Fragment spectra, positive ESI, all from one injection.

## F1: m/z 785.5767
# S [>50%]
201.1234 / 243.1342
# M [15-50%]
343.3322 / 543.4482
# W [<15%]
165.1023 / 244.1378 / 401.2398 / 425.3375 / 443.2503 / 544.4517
C40H77N6O9+; most likely C40H76N6O9 as [M+H]+. No structure assigned. Estimated probability 0.80. Eluted at 449 s.
Peak assignments: 543.4482 = C29H59N4O5+ | 443.2503 = C20H35N4O7+ | 425.3375 = C24H45N2O4+ | 401.2398 = C18H33N4O6+ | 343.3322 = C20H43N2O2+ | 243.1342 = C11H19N2O4+ | 201.1234 = C9H17N2O3+ | 165.1023 = C9H13N2O+

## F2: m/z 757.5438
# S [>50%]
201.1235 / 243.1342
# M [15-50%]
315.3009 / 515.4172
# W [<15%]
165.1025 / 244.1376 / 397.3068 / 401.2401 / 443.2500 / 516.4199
C38H73N6O9+; most likely C38H72N6O9 as [M+H]+. No structure assigned. Likely class: Fatty Acyls. Estimated probability 0.87. Eluted at 426 s.
Peak assignments: 515.4172 = C27H55N4O5+ | 443.2500 = C20H35N4O7+ | 401.2401 = C18H33N4O6+ | 397.3068 = C22H41N2O4+ | 315.3009 = C18H39N2O2+ | 243.1342 = C11H19N2O4+ | 201.1235 = C9H17N2O3+ | 165.1025 = C9H13N2O+

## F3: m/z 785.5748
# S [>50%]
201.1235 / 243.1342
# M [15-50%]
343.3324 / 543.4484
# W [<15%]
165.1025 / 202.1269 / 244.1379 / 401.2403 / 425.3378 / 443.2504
C40H77N6O9+; most likely C40H76N6O9 as [M+H]+. No structure assigned. Estimated probability 0.80. Eluted at 439 s.
Peak assignments: 543.4484 = C29H59N4O5+ | 443.2504 = C20H35N4O7+ | 425.3378 = C24H45N2O4+ | 401.2403 = C18H33N4O6+ | 343.3324 = C20H43N2O2+ | 243.1342 = C11H19N2O4+ | 201.1235 = C9H17N2O3+ | 165.1025 = C9H13N2O+

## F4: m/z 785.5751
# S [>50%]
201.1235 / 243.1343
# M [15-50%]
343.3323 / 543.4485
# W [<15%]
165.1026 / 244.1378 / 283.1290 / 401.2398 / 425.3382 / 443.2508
C40H77N6O9+; most likely C40H76N6O9 as [M+H]+. No structure assigned. Estimated probability 0.80. Eluted at 461 s.
Peak assignments: 543.4485 = C29H59N4O5+ | 443.2508 = C20H35N4O7+ | 401.2398 = C18H33N4O6+ | 343.3323 = C20H43N2O2+ | 283.1290 = C13H19N2O5+ | 243.1343 = C11H19N2O4+ | 201.1235 = C9H17N2O3+ | 165.1026 = C9H13N2O+

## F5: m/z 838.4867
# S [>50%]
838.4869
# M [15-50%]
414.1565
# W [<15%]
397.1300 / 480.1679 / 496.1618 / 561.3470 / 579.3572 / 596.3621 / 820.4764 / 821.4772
Precursor loses H2O to 820.4764. No formula scored well. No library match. Eluted at 439 s.

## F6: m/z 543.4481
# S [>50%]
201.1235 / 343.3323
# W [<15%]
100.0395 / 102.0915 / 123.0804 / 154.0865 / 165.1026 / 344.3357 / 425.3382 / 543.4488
C29H59N4O5+; most likely C29H58N4O5 as [M+H]+. No structure assigned. Estimated probability 0.80. Eluted at 451 s.
Peak assignments: 543.4488 = C29H59N4O5+ (precursor) | 425.3382 = C24H45N2O4+ | 343.3323 = C20H43N2O2+ | 201.1235 = C9H17N2O3+ | 165.1026 = C9H13N2O+ | 154.0865 = C8H12NO2+ | 123.0804 = C8H11O+ | 102.0915 = C5H12NO+ | 100.0395 = C4H6NO2+
Possible structures for C29H58N4O5 [M+H]+ (probability): CC(C)CCCCCCCCCCCC(=O)N(O)CCCCCNC(=O)CCC(=O)N(O)CCCCCN (in silico) (0.15) | CCCCCCCCCCCCCCC(=O)N(O)CCCCCNC(=O)CCC(=O)N(O)CCCCCN (in silico) (0.03) | none of these (0.82)

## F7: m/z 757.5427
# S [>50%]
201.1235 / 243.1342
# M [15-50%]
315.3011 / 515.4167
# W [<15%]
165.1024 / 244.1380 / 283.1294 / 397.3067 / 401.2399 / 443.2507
C38H73N6O9+; most likely C38H72N6O9 as [M+H]+. No structure assigned. Likely class: Fatty Acyls. Estimated probability 0.87. Eluted at 442 s.
Peak assignments: 515.4167 = C27H55N4O5+ | 443.2507 = C20H35N4O7+ | 401.2399 = C18H33N4O6+ | 397.3067 = C22H41N2O4+ | 315.3011 = C18H39N2O2+ | 283.1294 = C13H19N2O5+ | 243.1342 = C11H19N2O4+ | 201.1235 = C9H17N2O3+ | 165.1024 = C9H13N2O+

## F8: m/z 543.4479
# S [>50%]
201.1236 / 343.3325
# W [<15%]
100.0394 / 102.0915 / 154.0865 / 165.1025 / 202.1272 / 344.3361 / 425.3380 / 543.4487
C29H59N4O5+; most likely C29H58N4O5 as [M+H]+. No structure assigned. Estimated probability 0.80. Eluted at 440 s.
Peak assignments: 543.4487 = C29H59N4O5+ (precursor) | 425.3380 = C24H45N2O4+ | 343.3325 = C20H43N2O2+ | 201.1236 = C9H17N2O3+ | 165.1025 = C9H13N2O+ | 154.0865 = C8H12NO2+ | 102.0915 = C5H12NO+ | 100.0394 = C4H6NO2+
Possible structures for C29H58N4O5 [M+H]+ (probability): CC(C)CCCCCCCCCCCC(=O)N(O)CCCCCNC(=O)CCC(=O)N(O)CCCCCN (in silico) (0.15) | CCCCCCCCCCCCCCC(=O)N(O)CCCCCNC(=O)CCC(=O)N(O)CCCCCN (in silico) (0.03) | none of these (0.82)

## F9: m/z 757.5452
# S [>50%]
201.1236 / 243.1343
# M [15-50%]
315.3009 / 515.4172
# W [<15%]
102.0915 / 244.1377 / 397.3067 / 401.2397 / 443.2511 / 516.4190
C38H73N6O9+; most likely C38H72N6O9 as [M+H]+. No structure assigned. Likely class: Fatty Acyls. Estimated probability 0.87. Eluted at 445 s.
Peak assignments: 515.4172 = C27H55N4O5+ | 443.2511 = C20H35N4O7+ | 401.2397 = C18H33N4O6+ | 397.3067 = C22H41N2O4+ | 315.3009 = C18H39N2O2+ | 243.1343 = C11H19N2O4+ | 201.1236 = C9H17N2O3+ | 102.0915 = C5H12NO+

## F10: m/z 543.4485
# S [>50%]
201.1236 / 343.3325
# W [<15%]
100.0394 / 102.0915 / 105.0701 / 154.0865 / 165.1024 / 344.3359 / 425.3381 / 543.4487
C29H59N4O5+; most likely C29H58N4O5 as [M+H]+. No structure assigned. Estimated probability 0.80. Eluted at 446 s.
Peak assignments: 543.4487 = C29H59N4O5+ (precursor) | 425.3381 = C24H45N2O4+ | 343.3325 = C20H43N2O2+ | 201.1236 = C9H17N2O3+ | 165.1024 = C9H13N2O+ | 154.0865 = C8H12NO2+ | 105.0701 = C8H9+ | 102.0915 = C5H12NO+ | 100.0394 = C4H6NO2+
Possible structures for C29H58N4O5 [M+H]+ (probability): CC(C)CCCCCCCCCCCC(=O)N(O)CCCCCNC(=O)CCC(=O)N(O)CCCCCN (in silico) (0.15) | CCCCCCCCCCCCCCC(=O)N(O)CCCCCNC(=O)CCC(=O)N(O)CCCCCN (in silico) (0.03) | none of these (0.82)

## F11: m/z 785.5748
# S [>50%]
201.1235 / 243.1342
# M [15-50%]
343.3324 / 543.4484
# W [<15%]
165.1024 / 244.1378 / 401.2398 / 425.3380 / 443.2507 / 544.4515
C40H77N6O9+; most likely C40H76N6O9 as [M+H]+. No structure assigned. Estimated probability 0.80. Eluted at 455 s.
Peak assignments: 543.4484 = C29H59N4O5+ | 443.2507 = C20H35N4O7+ | 425.3380 = C24H45N2O4+ | 401.2398 = C18H33N4O6+ | 343.3324 = C20H43N2O2+ | 243.1342 = C11H19N2O4+ | 201.1235 = C9H17N2O3+ | 165.1024 = C9H13N2O+

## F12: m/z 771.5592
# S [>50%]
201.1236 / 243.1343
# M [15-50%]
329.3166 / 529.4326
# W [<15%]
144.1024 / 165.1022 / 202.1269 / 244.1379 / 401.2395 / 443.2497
By mass alone: 165.1022 C9H13N2O+, 144.1024 C7H14NO2+. No formula scored well. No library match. Eluted at 436 s.

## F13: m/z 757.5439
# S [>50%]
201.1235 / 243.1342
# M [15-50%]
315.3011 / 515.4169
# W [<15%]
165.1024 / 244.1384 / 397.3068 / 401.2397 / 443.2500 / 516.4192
C38H73N6O9+; most likely C38H72N6O9 as [M+H]+. No structure assigned. Likely class: Fatty Acyls. Estimated probability 0.87. Eluted at 432 s.
Peak assignments: 515.4169 = C27H55N4O5+ | 443.2500 = C20H35N4O7+ | 401.2397 = C18H33N4O6+ | 315.3011 = C18H39N2O2+ | 243.1342 = C11H19N2O4+ | 201.1235 = C9H17N2O3+ | 165.1024 = C9H13N2O+

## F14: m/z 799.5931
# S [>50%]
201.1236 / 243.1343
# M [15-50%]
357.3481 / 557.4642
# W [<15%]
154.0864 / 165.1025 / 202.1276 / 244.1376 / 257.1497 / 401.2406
By mass alone: 165.1025 C9H13N2O+, 154.0864 C8H12NO2+. No formula scored well. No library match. Eluted at 463 s.

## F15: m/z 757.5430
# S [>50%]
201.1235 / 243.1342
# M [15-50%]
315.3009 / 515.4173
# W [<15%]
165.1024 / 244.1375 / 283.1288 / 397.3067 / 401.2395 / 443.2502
C38H73N6O9+; most likely C38H72N6O9 as [M+H]+. No structure assigned. Likely class: Fatty Acyls. Estimated probability 0.87. Eluted at 449 s.
Peak assignments: 515.4173 = C27H55N4O5+ | 443.2502 = C20H35N4O7+ | 401.2395 = C18H33N4O6+ | 397.3067 = C22H41N2O4+ | 315.3009 = C18H39N2O2+ | 283.1288 = C13H19N2O5+ | 243.1342 = C11H19N2O4+ | 201.1235 = C9H17N2O3+ | 165.1024 = C9H13N2O+

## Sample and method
Organism: Flavobacterium sp. FV08
Mass spectrometer: Q Exactive
Strain: Flavobacterium sp. FV08
Extract: methanol-water (1:1)
Medium: R2A
Material: culture supernatant
Method: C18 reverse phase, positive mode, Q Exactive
Dataset: Populus trees 153 microbial isolates
Keywords: Populus tree, Plant-microbiome
